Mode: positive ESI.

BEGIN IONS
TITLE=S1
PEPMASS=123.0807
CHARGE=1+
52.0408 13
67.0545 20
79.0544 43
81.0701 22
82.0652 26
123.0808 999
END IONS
Ion C8H11O+, likely [M+H]+ of C8H10O; structure open. Estimated probability 0.70. It comes off at 111 s.
Peak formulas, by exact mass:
- 67.0545 C5H7+ loss of C3H4O
- 79.0544 C6H7+ loss of C2H4O
- 81.0701 C6H9+ loss of C2H2O
Structure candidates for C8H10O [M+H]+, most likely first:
- 9% bicyclo[3.1.1]hept-3-ene-2-carbaldehyde, O=CC1C=CC2CC1C2
- 6% 3-ethenylhexa-3,5-dienal, C=CC=C(C=C)CC=O
- 6% octa-4,6,7-trienal, C=C=CC=CCCC=O
- 79% something else

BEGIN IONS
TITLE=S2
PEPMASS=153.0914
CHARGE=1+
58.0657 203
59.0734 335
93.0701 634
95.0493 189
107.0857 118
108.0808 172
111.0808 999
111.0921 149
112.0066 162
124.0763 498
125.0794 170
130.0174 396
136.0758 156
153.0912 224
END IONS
Composition C9H13O2+; not identified further. It comes off at 106 s.

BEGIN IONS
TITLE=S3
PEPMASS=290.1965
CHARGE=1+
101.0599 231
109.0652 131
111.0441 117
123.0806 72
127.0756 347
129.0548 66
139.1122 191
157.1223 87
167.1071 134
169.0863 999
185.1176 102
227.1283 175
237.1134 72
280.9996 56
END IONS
Ion formula probably C14H28NO5+. Estimated probability 0.55. It comes off at 109 s.
Peak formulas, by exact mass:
- 101.0599 C5H9O2+
- 109.0652 C7H9O+
- 111.0441 C6H7O2+
- 127.0756 C7H11O2+
- 129.0548 C6H9O3+
- 139.1122 C9H15O+
- 157.1223 C9H17O2+
- 185.1176 C10H17O3+
- 227.1283 C12H19O4+ loss of C2H9NO

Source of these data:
Organism or sample type: Homo sapiens
Acquired on: Q Exactive
Material: tooth crown (enamel and dentin)
Treatment: no bleaching (control)
Method: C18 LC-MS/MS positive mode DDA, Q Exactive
Study: phase 3 300 human teeth samples
Accession: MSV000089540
